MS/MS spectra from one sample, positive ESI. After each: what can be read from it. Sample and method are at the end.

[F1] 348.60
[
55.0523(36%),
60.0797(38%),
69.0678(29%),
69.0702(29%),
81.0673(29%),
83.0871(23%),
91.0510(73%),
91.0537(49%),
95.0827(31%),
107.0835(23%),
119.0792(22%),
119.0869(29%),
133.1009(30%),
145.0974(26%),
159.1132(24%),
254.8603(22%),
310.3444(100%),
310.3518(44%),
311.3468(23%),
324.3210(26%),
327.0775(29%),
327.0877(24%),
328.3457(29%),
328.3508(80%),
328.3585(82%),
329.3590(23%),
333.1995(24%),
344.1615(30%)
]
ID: Low-mass fragments fit 69.0702 C5H9+. No formula scored well. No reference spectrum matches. It comes off at 1688 s.

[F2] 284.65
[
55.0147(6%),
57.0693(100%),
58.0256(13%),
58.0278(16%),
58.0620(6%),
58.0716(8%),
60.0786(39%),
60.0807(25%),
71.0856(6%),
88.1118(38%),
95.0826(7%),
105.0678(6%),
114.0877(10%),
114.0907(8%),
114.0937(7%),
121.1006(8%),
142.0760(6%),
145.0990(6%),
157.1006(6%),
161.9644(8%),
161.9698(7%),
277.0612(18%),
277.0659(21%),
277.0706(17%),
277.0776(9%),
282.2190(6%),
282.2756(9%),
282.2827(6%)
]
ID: Low-mass fragments fit 71.0856 C5H11+, 60.0807 C3H10N+. No formula scored well. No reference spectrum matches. It comes off at 1687 s.

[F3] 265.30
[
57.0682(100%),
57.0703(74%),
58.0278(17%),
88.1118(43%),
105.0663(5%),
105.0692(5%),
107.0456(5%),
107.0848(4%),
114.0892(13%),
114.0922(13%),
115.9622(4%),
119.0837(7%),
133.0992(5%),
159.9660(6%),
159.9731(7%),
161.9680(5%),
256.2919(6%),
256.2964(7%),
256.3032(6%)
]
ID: Low-mass fragments fit 57.0703 C4H9+. No formula scored well. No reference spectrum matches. It comes off at 1687 s.

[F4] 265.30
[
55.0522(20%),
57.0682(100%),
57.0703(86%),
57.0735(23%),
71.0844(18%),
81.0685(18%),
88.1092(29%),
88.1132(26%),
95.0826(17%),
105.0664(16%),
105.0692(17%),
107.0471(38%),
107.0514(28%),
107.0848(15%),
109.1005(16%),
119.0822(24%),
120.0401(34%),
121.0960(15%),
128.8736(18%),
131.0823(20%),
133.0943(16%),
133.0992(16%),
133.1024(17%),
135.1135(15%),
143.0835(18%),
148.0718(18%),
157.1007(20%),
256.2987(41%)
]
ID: Low-mass fragments fit 57.0703 C4H9+. No formula scored well. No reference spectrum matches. It comes off at 1689 s.

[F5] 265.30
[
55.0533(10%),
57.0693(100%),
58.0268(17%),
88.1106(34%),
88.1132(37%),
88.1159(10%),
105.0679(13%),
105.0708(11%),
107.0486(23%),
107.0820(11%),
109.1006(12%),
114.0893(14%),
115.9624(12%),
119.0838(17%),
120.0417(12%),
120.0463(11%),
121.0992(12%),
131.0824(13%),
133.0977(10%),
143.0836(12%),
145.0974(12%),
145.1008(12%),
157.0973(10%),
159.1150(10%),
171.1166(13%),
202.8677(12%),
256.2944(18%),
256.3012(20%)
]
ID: No formula scored well. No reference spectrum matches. It comes off at 1689 s.

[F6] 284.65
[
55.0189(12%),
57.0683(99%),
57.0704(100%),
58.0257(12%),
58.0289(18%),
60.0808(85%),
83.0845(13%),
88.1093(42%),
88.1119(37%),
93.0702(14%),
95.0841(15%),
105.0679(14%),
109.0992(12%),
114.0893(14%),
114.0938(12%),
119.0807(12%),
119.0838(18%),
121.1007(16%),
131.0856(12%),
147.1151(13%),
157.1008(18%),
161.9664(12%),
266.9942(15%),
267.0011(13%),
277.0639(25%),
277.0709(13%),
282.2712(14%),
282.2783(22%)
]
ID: Low-mass fragments fit 60.0808 C3H10N+, 58.0289 C2H4NO+, 57.0704 C4H9+. No formula scored well. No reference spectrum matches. It comes off at 1688 s.

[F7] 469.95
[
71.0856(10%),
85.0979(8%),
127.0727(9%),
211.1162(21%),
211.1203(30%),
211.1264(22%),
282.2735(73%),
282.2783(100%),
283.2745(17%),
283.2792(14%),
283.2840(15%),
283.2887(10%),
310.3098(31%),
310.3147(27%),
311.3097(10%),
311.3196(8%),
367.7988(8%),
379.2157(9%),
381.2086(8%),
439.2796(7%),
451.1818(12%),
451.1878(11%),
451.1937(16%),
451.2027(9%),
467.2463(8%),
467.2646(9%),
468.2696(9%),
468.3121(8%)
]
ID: Low-mass fragments fit 71.0856 C5H11+. No formula scored well. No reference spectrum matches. It comes off at 1689 s.

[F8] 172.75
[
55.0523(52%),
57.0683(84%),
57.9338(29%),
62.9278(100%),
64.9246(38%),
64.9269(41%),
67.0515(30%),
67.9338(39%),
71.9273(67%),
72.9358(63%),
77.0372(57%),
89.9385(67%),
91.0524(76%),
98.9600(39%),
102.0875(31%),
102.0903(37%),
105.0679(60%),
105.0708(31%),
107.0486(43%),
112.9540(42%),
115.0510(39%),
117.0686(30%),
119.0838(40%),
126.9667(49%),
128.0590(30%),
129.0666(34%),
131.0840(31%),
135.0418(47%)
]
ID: No formula scored well. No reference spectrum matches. It comes off at 1689 s.

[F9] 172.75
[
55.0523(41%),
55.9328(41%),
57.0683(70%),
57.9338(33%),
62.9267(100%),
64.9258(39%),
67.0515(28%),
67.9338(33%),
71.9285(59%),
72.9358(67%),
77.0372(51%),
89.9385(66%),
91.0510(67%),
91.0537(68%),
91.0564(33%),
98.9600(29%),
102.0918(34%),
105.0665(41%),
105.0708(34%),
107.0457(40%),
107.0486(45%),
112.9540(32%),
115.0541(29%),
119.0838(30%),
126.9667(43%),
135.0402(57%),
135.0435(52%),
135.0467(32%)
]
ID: No formula scored well. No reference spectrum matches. It comes off at 1688 s.

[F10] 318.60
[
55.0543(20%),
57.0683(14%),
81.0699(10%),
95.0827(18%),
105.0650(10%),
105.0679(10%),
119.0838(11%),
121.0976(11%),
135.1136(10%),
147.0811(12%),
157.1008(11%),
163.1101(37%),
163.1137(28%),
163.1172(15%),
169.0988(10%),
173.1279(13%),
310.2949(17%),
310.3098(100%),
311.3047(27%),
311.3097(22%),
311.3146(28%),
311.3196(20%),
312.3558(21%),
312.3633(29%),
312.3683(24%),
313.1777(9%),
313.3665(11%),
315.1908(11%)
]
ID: Low-mass fragments fit 81.0699 C6H9+, 55.0543 C4H7+. No formula scored well. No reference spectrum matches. It comes off at 1688 s.

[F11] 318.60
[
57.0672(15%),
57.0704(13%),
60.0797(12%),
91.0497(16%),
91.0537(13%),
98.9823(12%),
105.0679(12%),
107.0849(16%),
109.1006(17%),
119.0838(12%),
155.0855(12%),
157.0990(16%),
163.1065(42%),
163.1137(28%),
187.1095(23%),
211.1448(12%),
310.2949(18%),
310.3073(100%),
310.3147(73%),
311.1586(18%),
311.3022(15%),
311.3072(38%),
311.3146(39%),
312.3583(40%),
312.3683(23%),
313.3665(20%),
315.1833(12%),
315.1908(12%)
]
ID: Low-mass fragments fit 57.0704 C4H9+. No formula scored well. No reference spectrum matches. It comes off at 1689 s.

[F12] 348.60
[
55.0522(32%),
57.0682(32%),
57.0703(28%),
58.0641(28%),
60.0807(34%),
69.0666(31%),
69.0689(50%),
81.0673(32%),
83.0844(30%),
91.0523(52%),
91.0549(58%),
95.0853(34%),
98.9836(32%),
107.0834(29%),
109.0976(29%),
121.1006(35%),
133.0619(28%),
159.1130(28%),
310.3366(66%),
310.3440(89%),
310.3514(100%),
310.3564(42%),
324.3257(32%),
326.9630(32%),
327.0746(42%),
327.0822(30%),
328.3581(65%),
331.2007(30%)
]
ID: Low-mass fragments fit 95.0853 C7H11+, 60.0807 C3H10N+, 57.0703 C4H9+. No formula scored well. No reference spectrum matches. It comes off at 1688 s.

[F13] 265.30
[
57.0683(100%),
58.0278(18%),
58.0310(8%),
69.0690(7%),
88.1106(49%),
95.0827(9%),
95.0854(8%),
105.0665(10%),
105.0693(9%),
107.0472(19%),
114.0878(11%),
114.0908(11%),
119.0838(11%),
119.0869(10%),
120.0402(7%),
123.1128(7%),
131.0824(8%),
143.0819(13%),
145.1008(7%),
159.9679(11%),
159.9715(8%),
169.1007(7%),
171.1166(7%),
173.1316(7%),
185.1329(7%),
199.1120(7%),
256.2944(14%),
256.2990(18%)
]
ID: No formula scored well. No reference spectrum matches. It comes off at 1688 s.

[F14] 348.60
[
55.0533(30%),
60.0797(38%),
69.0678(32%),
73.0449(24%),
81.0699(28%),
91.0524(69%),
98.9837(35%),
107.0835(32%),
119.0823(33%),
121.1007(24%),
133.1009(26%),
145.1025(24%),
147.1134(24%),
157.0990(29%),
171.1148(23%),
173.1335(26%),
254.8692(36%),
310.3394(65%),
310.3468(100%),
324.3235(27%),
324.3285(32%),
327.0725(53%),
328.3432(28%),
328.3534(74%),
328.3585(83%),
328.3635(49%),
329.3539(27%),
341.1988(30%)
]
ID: Low-mass fragments fit 81.0699 C6H9+. No formula scored well. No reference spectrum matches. It comes off at 1689 s.

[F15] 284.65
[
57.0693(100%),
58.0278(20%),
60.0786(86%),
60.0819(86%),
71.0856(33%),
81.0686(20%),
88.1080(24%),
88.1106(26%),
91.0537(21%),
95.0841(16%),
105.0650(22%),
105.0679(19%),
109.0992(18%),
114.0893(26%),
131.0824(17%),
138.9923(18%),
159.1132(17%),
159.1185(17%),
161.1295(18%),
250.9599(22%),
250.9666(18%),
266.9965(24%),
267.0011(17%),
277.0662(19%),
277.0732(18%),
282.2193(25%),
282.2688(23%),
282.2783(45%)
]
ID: Low-mass fragments fit 71.0856 C5H11+. No formula scored well. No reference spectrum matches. It comes off at 1689 s.

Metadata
Organism listed for the study: Water
Study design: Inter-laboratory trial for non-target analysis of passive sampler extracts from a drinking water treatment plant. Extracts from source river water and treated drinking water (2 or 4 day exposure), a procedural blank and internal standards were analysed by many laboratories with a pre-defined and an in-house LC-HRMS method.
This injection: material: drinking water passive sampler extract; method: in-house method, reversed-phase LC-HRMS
